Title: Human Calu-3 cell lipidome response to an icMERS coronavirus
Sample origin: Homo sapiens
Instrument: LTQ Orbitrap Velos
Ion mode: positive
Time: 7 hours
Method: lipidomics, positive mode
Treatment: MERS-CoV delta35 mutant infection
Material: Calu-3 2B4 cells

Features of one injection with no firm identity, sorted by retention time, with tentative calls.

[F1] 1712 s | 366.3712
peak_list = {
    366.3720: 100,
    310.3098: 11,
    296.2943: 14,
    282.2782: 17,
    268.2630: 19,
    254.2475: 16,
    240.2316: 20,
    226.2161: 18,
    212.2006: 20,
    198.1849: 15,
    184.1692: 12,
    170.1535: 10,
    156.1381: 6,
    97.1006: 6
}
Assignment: Tentatively N-pentylnonadec-9-enamide, CCCCCCCCCC=CCCCCCCCC(=O)NCCCCC or a related isomer (C24H47NO, [M+H]+). Likely class: Fatty Acyls. Confidence 0.52.
Fragment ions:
- 366.3720: C24H48NO+ (precursor)
- 310.3098: C20H40NO+ (C4H8 lost)
- 296.2943: C19H38NO+ (C5H10 lost)
- 282.2782: C18H36NO+ (C6H12 lost)
- 268.2630: C17H34NO+ (C7H14 lost)
- 254.2475: C16H32NO+ (C8H16 lost)
- 240.2316: C15H30NO+ (C9H18 lost)
- 226.2161: C14H28NO+ (C10H20 lost)
- 212.2006: C13H26NO+ (C11H22 lost)
- 198.1849: C12H24NO+ (C12H24 lost)
- 184.1692: C11H22NO+ (C13H26 lost)
- 170.1535: C10H20NO+ (C14H28 lost)
- 156.1381: C9H18NO+
- 97.1006: C7H13+

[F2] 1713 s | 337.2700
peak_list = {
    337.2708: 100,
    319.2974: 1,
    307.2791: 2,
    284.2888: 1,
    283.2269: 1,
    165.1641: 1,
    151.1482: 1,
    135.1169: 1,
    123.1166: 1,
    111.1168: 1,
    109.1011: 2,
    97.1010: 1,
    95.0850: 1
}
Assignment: Ion formula probably C19H38NaO3+. Another ion of the same compound would help confirm this. Confidence 0.53.
Fragment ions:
- 337.2708: C19H38NaO3+ (precursor)
- 165.1641: C12H21+ (C7H17NaO3 lost)
- 151.1482: C11H19+ (C8H19NaO3 lost)
- 135.1169: C10H15+
- 123.1166: C9H15+
- 111.1168: C8H15+
- 109.1011: C8H13+
- 97.1010: C7H13+
- 95.0850: C7H11+

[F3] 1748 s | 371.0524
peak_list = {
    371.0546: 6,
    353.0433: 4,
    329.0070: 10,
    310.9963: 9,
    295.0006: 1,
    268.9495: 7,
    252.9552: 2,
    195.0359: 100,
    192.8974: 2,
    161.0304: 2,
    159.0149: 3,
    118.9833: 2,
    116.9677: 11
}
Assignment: Reads as metal adduct ion. Confidence 0.78.

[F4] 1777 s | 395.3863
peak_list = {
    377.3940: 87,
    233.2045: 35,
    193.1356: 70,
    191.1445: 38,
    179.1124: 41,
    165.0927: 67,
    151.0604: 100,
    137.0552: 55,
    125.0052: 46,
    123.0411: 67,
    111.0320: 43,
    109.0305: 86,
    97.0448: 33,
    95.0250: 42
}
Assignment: The ion is C26H51O2+. A better scan would help confirm this. Some main peaks are unassigned, so the spectrum may be mixed.

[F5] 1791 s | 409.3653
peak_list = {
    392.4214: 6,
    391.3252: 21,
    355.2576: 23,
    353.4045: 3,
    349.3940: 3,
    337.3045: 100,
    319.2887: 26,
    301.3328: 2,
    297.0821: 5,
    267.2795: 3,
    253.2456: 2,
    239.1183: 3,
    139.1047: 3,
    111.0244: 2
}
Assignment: The ion is C26H49O3+. A better scan would help confirm this. Some main peaks are unassigned, so the spectrum may be mixed.

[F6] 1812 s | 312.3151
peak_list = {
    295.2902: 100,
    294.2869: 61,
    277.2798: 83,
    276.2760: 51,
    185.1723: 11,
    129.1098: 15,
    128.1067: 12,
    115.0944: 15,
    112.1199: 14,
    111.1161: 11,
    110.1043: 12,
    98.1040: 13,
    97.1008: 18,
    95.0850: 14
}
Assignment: Precursor loses NH3 to 295.2902, H2O + NH3 to 277.2798. Small ions: 111.1161 C8H15+, 97.1008 C7H13+, 95.0850 C7H11+.

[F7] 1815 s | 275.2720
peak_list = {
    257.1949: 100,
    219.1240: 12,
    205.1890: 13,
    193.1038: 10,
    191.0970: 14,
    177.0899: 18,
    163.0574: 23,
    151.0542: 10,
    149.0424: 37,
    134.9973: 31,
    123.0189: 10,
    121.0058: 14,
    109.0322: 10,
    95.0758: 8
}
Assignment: The ion is C20H35+. A better scan would help confirm this. Some main peaks are unassigned, so the spectrum may be mixed.

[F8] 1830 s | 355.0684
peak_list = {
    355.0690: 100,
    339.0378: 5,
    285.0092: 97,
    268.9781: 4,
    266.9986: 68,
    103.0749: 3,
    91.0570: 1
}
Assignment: Reads as siloxane background ion. Confidence 0.95.

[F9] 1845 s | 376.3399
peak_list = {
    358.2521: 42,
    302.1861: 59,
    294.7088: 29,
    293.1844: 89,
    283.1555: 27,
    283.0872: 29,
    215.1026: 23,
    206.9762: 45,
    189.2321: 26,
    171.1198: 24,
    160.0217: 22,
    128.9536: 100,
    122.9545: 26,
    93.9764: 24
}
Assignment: Ion formula probably C21H46NO4+. A better scan would help confirm this.

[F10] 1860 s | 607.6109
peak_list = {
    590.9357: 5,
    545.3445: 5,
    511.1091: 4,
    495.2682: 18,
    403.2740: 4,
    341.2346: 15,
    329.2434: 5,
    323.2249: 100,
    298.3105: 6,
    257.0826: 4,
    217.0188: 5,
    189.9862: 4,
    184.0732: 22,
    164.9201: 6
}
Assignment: Tentative formulas, best first: C39H79N2O2+ (29% of fragment height).

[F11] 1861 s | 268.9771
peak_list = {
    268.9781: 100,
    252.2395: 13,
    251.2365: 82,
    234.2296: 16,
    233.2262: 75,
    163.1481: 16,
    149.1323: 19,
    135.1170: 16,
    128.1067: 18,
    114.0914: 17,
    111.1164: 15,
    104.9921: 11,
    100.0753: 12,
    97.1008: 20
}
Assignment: Not annotated.

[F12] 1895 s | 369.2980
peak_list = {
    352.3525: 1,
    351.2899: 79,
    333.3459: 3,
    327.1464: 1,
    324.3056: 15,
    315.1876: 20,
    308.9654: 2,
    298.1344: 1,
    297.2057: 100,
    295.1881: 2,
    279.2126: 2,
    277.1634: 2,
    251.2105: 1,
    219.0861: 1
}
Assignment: Ion formula probably C22H41O4+. Confidence 0.75.
Ranked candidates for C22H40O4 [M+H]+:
- CCCCC(CC)CC(C)=CC1(CC)CC(CC)C(CC(=O)OC)OO1 (0.10)
- CCCCC(CC)CC(=CC1(CC)CC(CC)C(CC(=O)O)OO1)CC (0.04)
- something else (0.86)
Fragment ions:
- 351.2899: C22H39O3+ (H2O lost)
- 297.2057: C17H29O4+ (C5H12 lost)

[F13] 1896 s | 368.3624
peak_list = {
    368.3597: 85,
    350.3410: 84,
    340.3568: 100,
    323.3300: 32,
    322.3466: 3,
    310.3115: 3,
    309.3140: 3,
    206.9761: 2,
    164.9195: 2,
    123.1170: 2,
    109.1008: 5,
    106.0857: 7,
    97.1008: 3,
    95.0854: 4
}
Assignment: Small ions: 109.1008 C8H13+, 106.0857 C4H12NO2+.

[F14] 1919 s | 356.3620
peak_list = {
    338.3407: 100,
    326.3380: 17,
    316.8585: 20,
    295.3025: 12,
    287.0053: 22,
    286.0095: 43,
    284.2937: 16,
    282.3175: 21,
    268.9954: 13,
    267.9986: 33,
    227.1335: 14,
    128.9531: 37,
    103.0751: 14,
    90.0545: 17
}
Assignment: Small ions: 103.0751 C5H11O2+, 90.0545 C3H8NO2+.

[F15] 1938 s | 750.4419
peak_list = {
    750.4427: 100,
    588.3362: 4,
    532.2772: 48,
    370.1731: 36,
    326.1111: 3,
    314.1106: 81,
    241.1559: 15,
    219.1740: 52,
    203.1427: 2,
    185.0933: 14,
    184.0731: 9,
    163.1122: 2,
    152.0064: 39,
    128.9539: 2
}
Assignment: Likely formula C44H61N3O6 ([M+Na]+, ion C44H61N3NaO6+). Confidence 0.86.
Ranked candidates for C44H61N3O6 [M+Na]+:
- CC(C)(C)c1cc(Cn2c(=O)n(Cc3cc(C(C)(C)C)c(O)c(C(C)(C)C)c3)c(=O)n(Cc3cc(C(C)(C)C)c(O)c(C(C)(C)C)c3)c2=O)ccc1O (0.24)
- CCCCc1cc(O)ccc1Cn1c(=O)n(Cc2cc(CCCC)c(O)c(CCCC)c2)c(=O)n(Cc2cc(CCCC)c(O)c(CCCC)c2)c1=O (0.03)
- something else (0.73)
Fragment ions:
- 750.4427: C44H61N3NaO6+ (precursor)
- 532.2772: C29H39N3NaO5+
- 370.1731: C18H25N3NaO4+
- 314.1106: C14H17N3NaO4+
- 241.1559: C15H22NaO+
- 219.1740: C15H23O+
- 185.0933: C11H14NaO+
- 184.0731: C10H11NNaO+
- 152.0064: C3H3N3NaO3+

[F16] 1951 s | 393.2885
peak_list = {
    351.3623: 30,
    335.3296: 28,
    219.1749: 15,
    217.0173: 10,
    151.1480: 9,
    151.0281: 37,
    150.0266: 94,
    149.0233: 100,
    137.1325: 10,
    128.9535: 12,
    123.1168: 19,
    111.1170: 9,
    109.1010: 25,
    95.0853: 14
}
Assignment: Small ions: 151.1480 C11H19+, 137.1325 C10H17+, 123.1168 C9H15+, 111.1170 C8H15+, 109.1010 C8H13+, 95.0853 C7H11+.

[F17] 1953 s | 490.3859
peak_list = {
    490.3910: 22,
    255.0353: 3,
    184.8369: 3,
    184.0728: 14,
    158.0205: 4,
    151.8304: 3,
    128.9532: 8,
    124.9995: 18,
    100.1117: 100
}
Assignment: Ion formula probably C30H52NO4+. A better scan would help confirm this. Confidence 0.80.
Fragment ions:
- 490.3910: C30H52NO4+ (precursor)
- 184.0728: C9H12O4+•
- 100.1117: C6H14N+

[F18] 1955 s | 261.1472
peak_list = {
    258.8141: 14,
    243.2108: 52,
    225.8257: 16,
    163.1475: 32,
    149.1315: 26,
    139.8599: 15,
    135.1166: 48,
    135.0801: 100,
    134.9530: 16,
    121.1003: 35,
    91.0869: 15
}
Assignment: Ion formula probably C16H21O3+. Confidence 0.81.
Fragment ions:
- 163.1475: C12H19+ (C4H2O3 lost)
- 149.1315: C11H17+ (C5H4O3 lost)
- 135.1166: C10H15+ (C6H6O3 lost)
- 135.0801: C9H11O+ (C7H10O2 lost)
- 121.1003: C9H13+ (C7H8O3 lost)

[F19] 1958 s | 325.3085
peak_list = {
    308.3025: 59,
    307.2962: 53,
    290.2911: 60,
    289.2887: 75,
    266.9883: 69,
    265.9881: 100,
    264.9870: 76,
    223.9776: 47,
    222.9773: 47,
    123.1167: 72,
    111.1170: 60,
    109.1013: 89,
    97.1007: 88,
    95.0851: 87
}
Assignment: The ion is C21H41O2+.

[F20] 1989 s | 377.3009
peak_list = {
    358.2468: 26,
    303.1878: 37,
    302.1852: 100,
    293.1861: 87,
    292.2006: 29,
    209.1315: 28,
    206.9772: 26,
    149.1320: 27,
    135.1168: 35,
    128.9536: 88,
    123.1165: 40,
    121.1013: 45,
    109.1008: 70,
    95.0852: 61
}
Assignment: Ion formula probably C20H37N6O+. A better scan would help confirm this.

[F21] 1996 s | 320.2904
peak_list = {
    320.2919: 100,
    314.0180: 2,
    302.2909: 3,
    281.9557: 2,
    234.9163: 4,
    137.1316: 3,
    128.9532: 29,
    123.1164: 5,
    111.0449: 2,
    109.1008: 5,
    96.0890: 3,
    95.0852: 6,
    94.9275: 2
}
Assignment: Ion formula probably C19H39NNaO+. Another ion of the same compound would help confirm this.

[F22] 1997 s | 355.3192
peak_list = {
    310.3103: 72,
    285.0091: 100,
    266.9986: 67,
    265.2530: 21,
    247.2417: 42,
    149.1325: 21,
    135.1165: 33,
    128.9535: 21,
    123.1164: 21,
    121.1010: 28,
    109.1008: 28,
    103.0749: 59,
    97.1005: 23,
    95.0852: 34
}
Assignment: The ion is C22H43O3+. Confidence 0.96.
Fragment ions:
- 265.2530: C18H33O+ (C4H10O2 lost)
- 149.1325: C11H17+
- 135.1165: C10H15+
- 123.1164: C9H15+
- 121.1010: C9H13+
- 109.1008: C8H13+
- 103.0749: C5H11O2+
- 97.1005: C7H13+
- 95.0852: C7H11+

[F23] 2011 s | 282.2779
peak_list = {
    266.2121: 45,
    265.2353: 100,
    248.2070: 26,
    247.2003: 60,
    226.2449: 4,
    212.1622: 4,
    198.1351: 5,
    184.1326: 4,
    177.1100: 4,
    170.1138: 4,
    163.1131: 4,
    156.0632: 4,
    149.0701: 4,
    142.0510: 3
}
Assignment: Ion formula probably C18H36NO+. Some main peaks are unassigned, so the spectrum may be mixed.

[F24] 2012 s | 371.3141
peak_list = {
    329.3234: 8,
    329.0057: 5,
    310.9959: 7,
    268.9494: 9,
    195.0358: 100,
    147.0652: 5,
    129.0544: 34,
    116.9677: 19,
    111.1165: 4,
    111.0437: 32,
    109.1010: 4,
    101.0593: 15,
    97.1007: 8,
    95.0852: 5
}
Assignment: The ion is C22H43O4+. Some main peaks are unassigned, so the spectrum may be mixed.

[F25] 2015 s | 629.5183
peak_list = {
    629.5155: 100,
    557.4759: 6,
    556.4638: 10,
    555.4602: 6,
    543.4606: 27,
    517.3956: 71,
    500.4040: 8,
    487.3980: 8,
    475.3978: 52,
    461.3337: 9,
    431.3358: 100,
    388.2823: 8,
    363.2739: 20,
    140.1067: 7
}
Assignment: Tentative formulas, best first: C34H69N4O6+ (87% of fragment height). Small ions: 140.1067 C8H14NO+.

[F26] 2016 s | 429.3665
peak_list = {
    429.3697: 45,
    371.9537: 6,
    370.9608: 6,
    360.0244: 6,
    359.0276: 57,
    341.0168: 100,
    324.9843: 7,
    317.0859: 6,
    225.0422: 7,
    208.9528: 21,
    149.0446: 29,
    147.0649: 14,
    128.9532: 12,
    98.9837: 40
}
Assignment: Reads as siloxane background ion. Confidence 0.95.

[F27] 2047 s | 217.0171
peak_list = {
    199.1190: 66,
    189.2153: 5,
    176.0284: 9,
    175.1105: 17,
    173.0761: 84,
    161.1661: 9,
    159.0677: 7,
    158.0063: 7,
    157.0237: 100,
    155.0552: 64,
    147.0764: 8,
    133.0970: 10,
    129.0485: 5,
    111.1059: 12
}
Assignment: Unknown.

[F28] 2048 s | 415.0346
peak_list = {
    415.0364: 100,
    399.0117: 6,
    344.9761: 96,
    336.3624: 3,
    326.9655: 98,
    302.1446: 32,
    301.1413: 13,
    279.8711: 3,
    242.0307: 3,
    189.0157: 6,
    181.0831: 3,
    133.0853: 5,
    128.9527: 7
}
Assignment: Reads as inorganic or metal-containing ion. Confidence 0.80.

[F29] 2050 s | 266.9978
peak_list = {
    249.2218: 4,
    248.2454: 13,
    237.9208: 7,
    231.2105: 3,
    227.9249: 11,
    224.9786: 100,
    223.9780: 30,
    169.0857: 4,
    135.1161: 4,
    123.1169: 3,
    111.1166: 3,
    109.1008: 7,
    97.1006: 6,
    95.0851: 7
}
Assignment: No annotation.
